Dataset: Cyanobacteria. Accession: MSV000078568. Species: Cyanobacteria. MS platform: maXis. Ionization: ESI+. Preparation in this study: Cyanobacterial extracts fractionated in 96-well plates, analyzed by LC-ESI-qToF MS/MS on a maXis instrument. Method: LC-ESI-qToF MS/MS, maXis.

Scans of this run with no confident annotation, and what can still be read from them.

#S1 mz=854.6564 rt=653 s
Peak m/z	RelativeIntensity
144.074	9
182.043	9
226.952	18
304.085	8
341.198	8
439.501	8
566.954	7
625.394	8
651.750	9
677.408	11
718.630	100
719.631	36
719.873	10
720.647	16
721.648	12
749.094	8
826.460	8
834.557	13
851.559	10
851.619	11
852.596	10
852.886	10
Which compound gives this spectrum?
Tentatively Diisononyl phthalate, CC(C)CCCCCCOC(=O)c1ccccc1C(=O)OCCCCCCC(C)C or a related isomer (C26H42O4, [2M+NH4]+). This ion alone may not settle the call. Estimated probability 0.63.
Peaks: m/z 721.648 C49H85O3+; m/z 718.630 C45H84NO5+; m/z 182.043 C8H8NO4+

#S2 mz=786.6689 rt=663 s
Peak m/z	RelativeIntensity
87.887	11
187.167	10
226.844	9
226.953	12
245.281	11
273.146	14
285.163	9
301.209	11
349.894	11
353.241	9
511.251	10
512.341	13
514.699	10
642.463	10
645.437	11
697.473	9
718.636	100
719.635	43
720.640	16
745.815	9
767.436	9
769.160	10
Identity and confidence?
Tentatively tryptamine-C15:0, CCCCCCCCCCCCCCC(=O)NCCc1c[nH]c2ccccc12 or a related isomer (C25H40N2O, [2M+NH4]+). This ion alone may not settle the call. Estimated probability 0.54.
Peaks: m/z 718.636 C46H80N5O+ loss of C4H4O; m/z 285.163 C22H21+

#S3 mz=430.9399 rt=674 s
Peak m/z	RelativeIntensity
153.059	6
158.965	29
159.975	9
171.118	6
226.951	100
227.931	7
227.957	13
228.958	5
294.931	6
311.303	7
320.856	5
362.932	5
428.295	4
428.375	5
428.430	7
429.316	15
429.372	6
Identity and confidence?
Reads as inorganic or metal-containing ion. Estimated probability 0.80.

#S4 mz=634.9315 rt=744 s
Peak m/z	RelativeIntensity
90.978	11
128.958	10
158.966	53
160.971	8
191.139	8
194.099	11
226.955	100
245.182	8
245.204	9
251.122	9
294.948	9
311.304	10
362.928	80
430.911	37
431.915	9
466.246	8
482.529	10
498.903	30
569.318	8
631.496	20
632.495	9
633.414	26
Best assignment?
Reads as inorganic or metal-containing ion. This scan alone may not settle the call. Estimated probability 0.73.

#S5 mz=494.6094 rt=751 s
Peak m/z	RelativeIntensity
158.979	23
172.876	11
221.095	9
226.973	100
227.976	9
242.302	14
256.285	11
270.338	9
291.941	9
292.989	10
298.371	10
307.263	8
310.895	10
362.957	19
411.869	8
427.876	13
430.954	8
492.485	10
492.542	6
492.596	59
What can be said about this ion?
Reads as inorganic or metal-containing ion. This scan alone may not settle the call. Estimated probability 0.67.
